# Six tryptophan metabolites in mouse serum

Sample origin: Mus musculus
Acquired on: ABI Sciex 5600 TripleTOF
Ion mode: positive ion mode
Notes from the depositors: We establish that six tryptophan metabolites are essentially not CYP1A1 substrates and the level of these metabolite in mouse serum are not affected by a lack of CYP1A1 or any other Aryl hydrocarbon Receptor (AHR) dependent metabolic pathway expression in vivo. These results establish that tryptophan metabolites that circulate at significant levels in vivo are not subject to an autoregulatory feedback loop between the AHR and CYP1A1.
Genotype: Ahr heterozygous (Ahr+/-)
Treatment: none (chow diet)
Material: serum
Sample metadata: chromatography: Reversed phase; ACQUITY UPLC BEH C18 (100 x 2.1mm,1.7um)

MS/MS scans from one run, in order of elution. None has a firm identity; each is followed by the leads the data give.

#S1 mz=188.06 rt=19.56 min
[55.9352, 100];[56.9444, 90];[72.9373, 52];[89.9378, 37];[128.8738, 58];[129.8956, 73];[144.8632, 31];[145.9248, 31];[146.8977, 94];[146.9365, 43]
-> Likely inorganic or metal-containing ion. A better scan would help confirm this. The spectrum may be mixed.

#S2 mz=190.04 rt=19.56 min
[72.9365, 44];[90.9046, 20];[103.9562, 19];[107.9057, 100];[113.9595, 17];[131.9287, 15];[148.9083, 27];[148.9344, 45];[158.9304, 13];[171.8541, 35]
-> Likely inorganic or metal-containing ion.

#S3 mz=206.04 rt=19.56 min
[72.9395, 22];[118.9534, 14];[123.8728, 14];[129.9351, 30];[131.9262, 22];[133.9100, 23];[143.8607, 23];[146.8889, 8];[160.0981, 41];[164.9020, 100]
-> Likely inorganic or metal-containing ion. A better scan would help confirm this.

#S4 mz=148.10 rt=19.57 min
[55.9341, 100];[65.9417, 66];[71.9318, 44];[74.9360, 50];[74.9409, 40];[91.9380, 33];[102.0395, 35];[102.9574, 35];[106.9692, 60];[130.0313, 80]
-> Likely inorganic or metal-containing ion. A better scan would help confirm this.

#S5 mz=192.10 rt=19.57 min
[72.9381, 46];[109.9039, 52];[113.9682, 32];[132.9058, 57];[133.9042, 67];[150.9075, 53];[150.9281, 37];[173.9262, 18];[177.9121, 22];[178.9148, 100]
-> Likely inorganic or metal-containing ion.

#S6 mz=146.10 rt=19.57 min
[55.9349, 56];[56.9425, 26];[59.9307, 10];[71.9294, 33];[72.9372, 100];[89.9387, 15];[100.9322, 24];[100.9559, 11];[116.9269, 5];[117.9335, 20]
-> Likely inorganic or metal-containing ion.

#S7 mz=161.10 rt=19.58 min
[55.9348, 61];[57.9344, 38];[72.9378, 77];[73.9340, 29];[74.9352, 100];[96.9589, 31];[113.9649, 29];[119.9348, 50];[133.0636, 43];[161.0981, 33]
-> Likely inorganic or metal-containing ion.

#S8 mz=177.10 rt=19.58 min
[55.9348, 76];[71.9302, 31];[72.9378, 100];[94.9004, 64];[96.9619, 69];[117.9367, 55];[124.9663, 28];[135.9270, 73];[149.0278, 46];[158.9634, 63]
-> Likely inorganic or metal-containing ion. A better scan would help confirm this.

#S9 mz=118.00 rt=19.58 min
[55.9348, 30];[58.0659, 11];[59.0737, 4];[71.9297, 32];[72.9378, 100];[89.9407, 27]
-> Likely inorganic or metal-containing ion.

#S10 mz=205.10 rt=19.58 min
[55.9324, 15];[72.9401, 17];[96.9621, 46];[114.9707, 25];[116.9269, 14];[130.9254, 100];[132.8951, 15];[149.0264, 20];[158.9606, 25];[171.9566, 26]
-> Likely inorganic or metal-containing ion. A better scan would help confirm this.

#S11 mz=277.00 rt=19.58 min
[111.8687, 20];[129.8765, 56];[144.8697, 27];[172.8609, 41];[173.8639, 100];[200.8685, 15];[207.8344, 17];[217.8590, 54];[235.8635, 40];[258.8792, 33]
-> Likely inorganic or metal-containing ion.

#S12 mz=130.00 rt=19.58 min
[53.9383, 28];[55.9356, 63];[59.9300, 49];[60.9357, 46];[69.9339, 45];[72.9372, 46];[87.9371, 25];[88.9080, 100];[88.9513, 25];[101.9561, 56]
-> Likely inorganic or metal-containing ion.

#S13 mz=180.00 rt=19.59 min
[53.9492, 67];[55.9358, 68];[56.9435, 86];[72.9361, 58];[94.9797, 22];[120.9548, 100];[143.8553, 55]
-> Likely inorganic or metal-containing ion. A better scan would help confirm this.

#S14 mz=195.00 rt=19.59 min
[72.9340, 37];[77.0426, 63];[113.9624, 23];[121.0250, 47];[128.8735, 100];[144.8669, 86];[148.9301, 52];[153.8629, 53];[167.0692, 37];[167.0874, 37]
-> Likely inorganic or metal-containing ion. A better scan would help confirm this.

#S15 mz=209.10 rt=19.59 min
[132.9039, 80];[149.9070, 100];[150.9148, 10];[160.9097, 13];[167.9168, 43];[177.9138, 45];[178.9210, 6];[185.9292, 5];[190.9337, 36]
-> Likely inorganic or metal-containing ion.
